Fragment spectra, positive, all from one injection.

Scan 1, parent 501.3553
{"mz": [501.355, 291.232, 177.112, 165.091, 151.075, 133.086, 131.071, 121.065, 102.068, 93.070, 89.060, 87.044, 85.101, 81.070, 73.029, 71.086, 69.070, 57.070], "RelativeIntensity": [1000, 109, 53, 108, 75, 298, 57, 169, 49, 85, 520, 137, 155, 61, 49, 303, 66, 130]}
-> C29H50NaO5+; most likely C29H50O5 as [M+Na]+. No structure assigned. This ion alone may not settle the call. (p = 0.78). Eluted at 5.6 min.
Assigned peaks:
- m/z 57.070 C4H9+
- m/z 69.070 C5H9+
- m/z 71.086 C5H11+
- m/z 73.029 C3H5O2+
- m/z 81.070 C6H9+
- m/z 85.101 C6H13+
- m/z 87.044 C4H7O2+
- m/z 93.070 C7H9+
- m/z 121.065 C8H9O+
- m/z 131.071 C6H11O3+
- m/z 151.075 C9H11O2+
- m/z 165.091 C10H13O2+
- m/z 291.232 C19H31O2+
- m/z 501.355 C29H50NaO5+ (precursor)

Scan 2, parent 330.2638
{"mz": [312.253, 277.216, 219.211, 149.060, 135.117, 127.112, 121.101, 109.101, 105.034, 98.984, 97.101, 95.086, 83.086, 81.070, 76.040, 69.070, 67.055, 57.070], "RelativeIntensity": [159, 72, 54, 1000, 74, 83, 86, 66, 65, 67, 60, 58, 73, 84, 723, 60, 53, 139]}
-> C18H36NO4+; most likely C18H35NO4 as [M+H]+. No structure assigned. Class: Carboxylic acids and derivatives. (p = 0.98). Eluted at 5.6 min.
Structure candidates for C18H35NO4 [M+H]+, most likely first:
- 3-hydroxyhexadecanoyl glycine, CCCCCCCCCCCCCC(O)CC(=O)NCC(=O)O (28%)
- not listed (72%)
Assigned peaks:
- m/z 57.070 C4H9+
- m/z 67.055 C5H7+
- m/z 69.070 C5H9+
- m/z 76.040 C2H6NO2+
- m/z 81.070 C6H9+
- m/z 83.086 C6H11+
- m/z 95.086 C7H11+
- m/z 97.101 C7H13+
- m/z 105.034 C7H5O+
- m/z 109.101 C8H13+
- m/z 121.101 C9H13+
- m/z 127.112 C8H15O+
- m/z 135.117 C10H15+ loss of C8H21NO4
- m/z 149.060 C9H9O2+ loss of C9H27NO2
- m/z 219.211 C16H27+ loss of C2H9NO4
- m/z 277.216 C18H29O2+ loss of 2 H2O + NH3
- m/z 312.253 C18H34NO3+ loss of H2O

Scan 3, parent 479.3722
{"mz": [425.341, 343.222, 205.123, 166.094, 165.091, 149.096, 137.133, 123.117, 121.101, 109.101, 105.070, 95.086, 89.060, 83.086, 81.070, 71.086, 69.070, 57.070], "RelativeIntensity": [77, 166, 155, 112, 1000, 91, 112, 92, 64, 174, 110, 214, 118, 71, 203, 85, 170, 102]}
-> Tentatively Cc1c(C)c2c(c(C)c1O)CCC(C)(CCCC(C)CCCC(C)(O)CCC(O)C(C)(C)O)O2 or a related isomer (C29H50O5, [M+H]+). Class: Prenol lipids. (p = 0.51). Eluted at 5.5 min.
Structure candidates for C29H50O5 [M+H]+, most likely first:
- Cc1c(C)c2c(c(C)c1O)CCC(C)(CCCC(C)CCCC(C)(O)CCC(O)C(C)(C)O)O2 (11%)
- CCC(O)C(O)CCC(C)(O)CCCC(C)CCCC1(C)CCc2c(C)c(O)c(C)c(C)c2O1 (6%)
- Cc1c(C)c2c(c(C)c1O)CCC(C)(CCCC(CO)CCCC(CO)CCCC(C)CO)O2 (4%)
- not listed (79%)
Assigned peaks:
- m/z 57.070 C4H9+
- m/z 69.070 C5H9+
- m/z 71.086 C5H11+
- m/z 81.070 C6H9+
- m/z 83.086 C6H11+
- m/z 95.086 C7H11+
- m/z 105.070 C8H9+
- m/z 109.101 C8H13+
- m/z 121.101 C9H13+
- m/z 123.117 C9H15+
- m/z 137.133 C10H17+
- m/z 149.096 C10H13O+
- m/z 165.091 C10H13O2+
- m/z 205.123 C13H17O2+
- m/z 425.341 C29H45O2+ loss of 3 H2O

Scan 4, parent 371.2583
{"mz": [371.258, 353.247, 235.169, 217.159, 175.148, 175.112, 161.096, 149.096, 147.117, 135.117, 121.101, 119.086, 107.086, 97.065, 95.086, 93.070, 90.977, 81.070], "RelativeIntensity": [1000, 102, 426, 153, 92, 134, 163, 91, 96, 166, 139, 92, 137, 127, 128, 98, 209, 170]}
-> [M+H]+ of C24H34O3; best candidate, uncertain: 3-oxochola-4,6-dien-24-oate, CC(CCC(=O)O)C1CCC2C3C=CC4=CC(=O)CCC4(C)C3CCC12C. Class: Steroids and steroid derivatives. (p = 0.58). Eluted at 5.4 min.
Structure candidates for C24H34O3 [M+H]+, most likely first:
- 3-oxochola-4,6-dien-24-oate, CC(CCC(=O)O)C1CCC2C3C=CC4=CC(=O)CCC4(C)C3CCC12C (58%)
- CC(CC(=O)O)C1CCC2C3C=CC4=CC(=O)CC(C)C4(C)C3CCC12C (9%)
- CC(CCC(=O)O)C1CCC2C3C=CC4=CCCC(=O)C4(C)C3CCC12C (7%)
- CC(=O)OCC(C)C1CCC2C3C=CC4=CC(=O)CCC4(C)C3CCC12C (5%)
- not listed (21%)
Assigned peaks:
- m/z 81.070 C6H9+
- m/z 93.070 C7H9+
- m/z 95.086 C7H11+
- m/z 97.065 C6H9O+
- m/z 107.086 C8H11+
- m/z 119.086 C9H11+
- m/z 121.101 C9H13+
- m/z 135.117 C10H15+
- m/z 147.117 C11H15+
- m/z 149.096 C10H13O+
- m/z 161.096 C11H13O+
- m/z 175.112 C12H15O+ loss of C12H20O2
- m/z 175.148 C13H19+ loss of C11H16O3
- m/z 217.159 C15H21O+ loss of C9H14O2
- m/z 235.169 C15H23O2+ loss of C9H12O
- m/z 353.247 C24H33O2+ loss of H2O
- m/z 371.258 C24H35O3+ (precursor)

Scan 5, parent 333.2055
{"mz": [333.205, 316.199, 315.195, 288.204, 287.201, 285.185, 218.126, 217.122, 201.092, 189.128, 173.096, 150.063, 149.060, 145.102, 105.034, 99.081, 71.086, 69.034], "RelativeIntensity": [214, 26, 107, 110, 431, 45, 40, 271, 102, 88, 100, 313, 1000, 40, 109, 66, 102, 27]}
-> [M+H]+ of C20H28O4; best candidate, uncertain: Monaphilone B, CC=CC1=CC2=C(CO1)C(=O)C(C)(O)C(CC(=O)CCCCC)C2. (p = 0.63). Eluted at 5.4 min.
Structure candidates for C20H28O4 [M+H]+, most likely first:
- Monaphilone B, CC=CC1=CC2=C(CO1)C(=O)C(C)(O)C(CC(=O)CCCCC)C2 (63%)
- not listed (37%)
Assigned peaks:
- m/z 71.086 C5H11+
- m/z 99.081 C6H11O+
- m/z 105.034 C7H5O+
- m/z 145.102 C11H13+ loss of C9H16O4
- m/z 149.060 C9H9O2+ loss of C11H20O2
- m/z 173.096 C12H13O+ loss of C8H16O3
- m/z 189.128 C13H17O+ loss of C7H12O3
- m/z 201.092 C13H13O2+ loss of C7H16O2
- m/z 217.122 C14H17O2+ loss of C6H12O2
- m/z 285.185 C19H25O2+ loss of CH4O2
- m/z 287.201 C19H27O2+ loss of CH2O2
- m/z 315.195 C20H27O3+ loss of H2O
- m/z 333.205 C20H29O4+ (precursor)

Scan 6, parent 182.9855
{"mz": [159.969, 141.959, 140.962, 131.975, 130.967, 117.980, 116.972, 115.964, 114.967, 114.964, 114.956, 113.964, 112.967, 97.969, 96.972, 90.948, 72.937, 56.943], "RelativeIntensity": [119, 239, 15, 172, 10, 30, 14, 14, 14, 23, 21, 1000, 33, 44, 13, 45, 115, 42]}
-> Reads as inorganic or metal-containing ion. (p = 0.80). Eluted at 5.5 min.

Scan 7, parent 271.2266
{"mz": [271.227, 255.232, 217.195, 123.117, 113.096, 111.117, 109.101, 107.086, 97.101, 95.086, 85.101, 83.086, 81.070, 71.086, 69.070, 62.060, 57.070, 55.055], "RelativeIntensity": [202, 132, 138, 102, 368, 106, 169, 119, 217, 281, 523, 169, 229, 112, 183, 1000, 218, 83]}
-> C16H31O3+; most likely C16H30O3 as [M+H]+. No structure assigned. Class: Fatty Acyls. (p = 0.93). Eluted at 5.5 min.
Structure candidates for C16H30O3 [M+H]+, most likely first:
- 10-keto palmitic acid, CCCCCCC(=O)CCCCCCCCC(=O)O (30%)
- not listed (70%)
Assigned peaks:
- m/z 55.055 C4H7+
- m/z 57.070 C4H9+
- m/z 69.070 C5H9+
- m/z 71.086 C5H11+
- m/z 81.070 C6H9+ loss of C10H22O3
- m/z 83.086 C6H11+ loss of C10H20O3
- m/z 85.101 C6H13+ loss of C10H18O3
- m/z 95.086 C7H11+ loss of C9H20O3
- m/z 97.101 C7H13+ loss of C9H18O3
- m/z 107.086 C8H11+ loss of C8H20O3
- m/z 109.101 C8H13+ loss of C8H18O3
- m/z 111.117 C8H15+ loss of C8H16O3
- m/z 113.096 C7H13O+ loss of C9H18O2
- m/z 123.117 C9H15+ loss of C7H16O3
- m/z 217.195 C16H25+ loss of 3 H2O
- m/z 271.227 C16H31O3+ (precursor)

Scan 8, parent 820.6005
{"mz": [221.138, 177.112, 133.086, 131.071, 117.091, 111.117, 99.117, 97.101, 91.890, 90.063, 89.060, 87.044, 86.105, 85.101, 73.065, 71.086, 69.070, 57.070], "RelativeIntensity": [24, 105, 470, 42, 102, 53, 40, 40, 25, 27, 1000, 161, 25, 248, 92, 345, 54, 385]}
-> C40H86NO15+; most likely C40H82O15 as [M+NH4]+. No structure assigned. (p = 0.88). Eluted at 5.5 min.
Structure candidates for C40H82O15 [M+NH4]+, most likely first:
- CCCCCCCCCCCCOCCOCCOCCOCCOCCOCCOCCOCCOCCOCCOCCOCCOCCOCCO (42%)
- not listed (58%)
Assigned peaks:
- m/z 57.070 C4H9+
- m/z 69.070 C5H9+
- m/z 71.086 C5H11+
- m/z 73.065 C4H9O+
- m/z 85.101 C6H13+
- m/z 87.044 C4H7O2+
- m/z 89.060 C4H9O2+
- m/z 97.101 C7H13+
- m/z 111.117 C8H15+
- m/z 117.091 C6H13O2+
- m/z 131.071 C6H11O3+
- m/z 133.086 C6H13O3+
- m/z 177.112 C8H17O4+

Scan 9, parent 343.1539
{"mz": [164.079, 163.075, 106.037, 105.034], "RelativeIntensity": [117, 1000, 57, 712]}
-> [M+H]+ of C20H22O5; best candidate, uncertain: Di(propylene glycol) dibenzoate, CC(COCC(C)OC(=O)c1ccccc1)OC(=O)c1ccccc1. Class: Benzene and substituted derivatives. (p = 0.61). Eluted at 5.5 min.
Structure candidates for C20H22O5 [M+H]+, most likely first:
- Di(propylene glycol) dibenzoate, CC(COCC(C)OC(=O)c1ccccc1)OC(=O)c1ccccc1 (61%)
- 2-(2-benzoyloxypropoxy)propyl benzoate, CC(COC(=O)c1ccccc1)OCC(C)OC(=O)c1ccccc1 (11%)
- 3-(3-benzoyloxypropoxy)propyl benzoate, O=C(OCCCOCCCOC(=O)c1ccccc1)c1ccccc1 (10%)
- 2-(1-benzoyloxypropan-2-yloxy)propyl benzoate, CC(COC(=O)c1ccccc1)OC(C)COC(=O)c1ccccc1 (9%)
- not listed (9%)
Assigned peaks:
- m/z 105.034 C7H5O+
- m/z 163.075 C10H11O2+ loss of C10H12O3

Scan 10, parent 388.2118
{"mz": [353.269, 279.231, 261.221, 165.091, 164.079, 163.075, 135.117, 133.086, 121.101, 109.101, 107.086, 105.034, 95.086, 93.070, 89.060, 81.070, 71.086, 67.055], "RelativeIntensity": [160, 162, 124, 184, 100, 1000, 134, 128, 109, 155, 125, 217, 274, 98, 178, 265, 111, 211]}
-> Ion formula probably C22H30NO5+. (p = 0.67). Eluted at 5.5 min.
Assigned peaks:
- m/z 67.055 C5H7+
- m/z 71.086 C5H11+
- m/z 81.070 C6H9+
- m/z 93.070 C7H9+
- m/z 95.086 C7H11+
- m/z 105.034 C7H5O+
- m/z 107.086 C8H11+
- m/z 109.101 C8H13+
- m/z 121.101 C9H13+
- m/z 135.117 C10H15+
- m/z 163.075 C10H11O2+
- m/z 165.091 C10H13O2+

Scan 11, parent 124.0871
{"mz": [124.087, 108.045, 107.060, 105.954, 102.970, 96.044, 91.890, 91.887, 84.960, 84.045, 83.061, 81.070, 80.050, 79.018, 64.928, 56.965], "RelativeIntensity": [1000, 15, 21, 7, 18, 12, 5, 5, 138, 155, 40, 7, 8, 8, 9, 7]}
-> Ion formula probably C6H10N3+. Possibly formed in the source. Eluted at 5.5 min.

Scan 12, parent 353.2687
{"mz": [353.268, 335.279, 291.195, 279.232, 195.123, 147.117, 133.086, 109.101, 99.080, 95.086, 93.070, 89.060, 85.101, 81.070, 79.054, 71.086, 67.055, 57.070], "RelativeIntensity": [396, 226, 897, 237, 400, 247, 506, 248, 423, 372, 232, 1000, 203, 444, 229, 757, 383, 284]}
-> C21H37O4+; most likely C21H36O4 as [M+H]+. No structure assigned. (p = 0.72). Eluted at 5.4 min.
Assigned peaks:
- m/z 57.070 C4H9+
- m/z 67.055 C5H7+
- m/z 71.086 C5H11+
- m/z 79.054 C6H7+
- m/z 81.070 C6H9+
- m/z 85.101 C6H13+
- m/z 93.070 C7H9+
- m/z 95.086 C7H11+
- m/z 99.080 C6H11O+
- m/z 109.101 C8H13+
- m/z 147.117 C11H15+
- m/z 279.232 C18H31O2+ loss of C3H6O2
- m/z 291.195 C18H27O3+ loss of C3H10O
- m/z 353.268 C21H37O4+ (precursor)

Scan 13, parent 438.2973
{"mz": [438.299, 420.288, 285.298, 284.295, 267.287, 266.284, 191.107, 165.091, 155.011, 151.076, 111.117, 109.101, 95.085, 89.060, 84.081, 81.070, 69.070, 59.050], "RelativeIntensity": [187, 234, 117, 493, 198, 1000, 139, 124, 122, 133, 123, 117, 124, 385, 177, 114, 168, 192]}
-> C21H45NO6P+; most likely C21H44NO6P as [M+H]+. No structure assigned. Class: Glycerophospholipids. (p = 0.89). Eluted at 5.4 min.
Structure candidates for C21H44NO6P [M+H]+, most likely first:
- CCCCCCCCCCCCCC=CCC(N)COP(=O)(O)OCC(O)CO (in silico) (9%)
- CCCCCCCCCCCCCCC=CNCCOP(=O)(O)OCC(O)CO (in silico) (3%)
- not listed (88%)
Assigned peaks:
- m/z 59.050 C3H7O+
- m/z 69.070 C5H9+
- m/z 81.070 C6H9+
- m/z 84.081 C5H10N+
- m/z 95.085 C7H11+
- m/z 109.101 C8H13+
- m/z 111.117 C8H15+
- m/z 151.076 C9H11O2+
- m/z 155.011 C3H8O5P+
- m/z 165.091 C10H13O2+
- m/z 191.107 C12H15O2+
- m/z 266.284 C18H36N+ loss of C3H9O6P
- m/z 284.295 C18H38NO+ loss of C3H7O5P
- m/z 420.288 C21H43NO5P+ loss of H2O
- m/z 438.299 C21H45NO6P+ (precursor)

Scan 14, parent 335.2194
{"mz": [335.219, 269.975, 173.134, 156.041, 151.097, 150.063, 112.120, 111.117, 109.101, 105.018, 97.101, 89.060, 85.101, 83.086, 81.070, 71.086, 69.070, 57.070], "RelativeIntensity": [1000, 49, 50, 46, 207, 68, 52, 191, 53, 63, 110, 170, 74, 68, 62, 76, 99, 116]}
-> Ion formula probably C18H32NaO4+. This ion alone may not settle the call. (p = 0.68). Eluted at 5.6 min.
Assigned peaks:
- m/z 57.070 C4H9+
- m/z 69.070 C5H9+
- m/z 71.086 C5H11+
- m/z 81.070 C6H9+
- m/z 83.086 C6H11+
- m/z 85.101 C6H13+
- m/z 97.101 C7H13+
- m/z 105.018 C3H5O4+
- m/z 109.101 C8H13+
- m/z 111.117 C8H15+
- m/z 151.097 C6H15O4+ loss of C12H17Na
- m/z 173.134 C13H17+ loss of C5H15NaO4
- m/z 335.219 C18H32NaO4+ (precursor)

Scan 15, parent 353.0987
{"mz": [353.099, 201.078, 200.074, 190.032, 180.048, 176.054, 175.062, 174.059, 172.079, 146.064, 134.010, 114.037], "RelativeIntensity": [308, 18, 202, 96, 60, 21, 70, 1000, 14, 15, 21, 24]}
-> Tentatively CCOC(=O)C1CSC(C2CSC(c3ccccc3O)=N2)N1C or a related isomer (C16H20N2O3S2, [M+H]+). Class: Carboxylic acids and derivatives. (p = 0.51). Eluted at 5.5 min.
Structure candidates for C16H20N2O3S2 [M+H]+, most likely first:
- CCOC(=O)C1CSC(C2CSC(c3ccccc3O)=N2)N1C (27%)
- Watasemycin B, CC1SC(c2ccccc2O)=NC1C1SCC(C)(C(=O)O)N1C (9%)
- COC(=O)C1(C)CSC(C2CSC(c3ccccc3O)=N2)N1C (in silico) (7%)
- not listed (57%)
Assigned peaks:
- m/z 174.059 C7H12NO2S+ loss of C9H9NOS
- m/z 180.048 C9H10NOS+ loss of C7H11NO2S
- m/z 190.032 C10H8NOS+ loss of C6H13NO2S
- m/z 200.074 C9H14NO2S+ loss of C7H7NOS
- m/z 353.099 C16H21N2O3S2+ (precursor)

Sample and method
Species: Homo sapiens
MS platform: Q Exactive
Study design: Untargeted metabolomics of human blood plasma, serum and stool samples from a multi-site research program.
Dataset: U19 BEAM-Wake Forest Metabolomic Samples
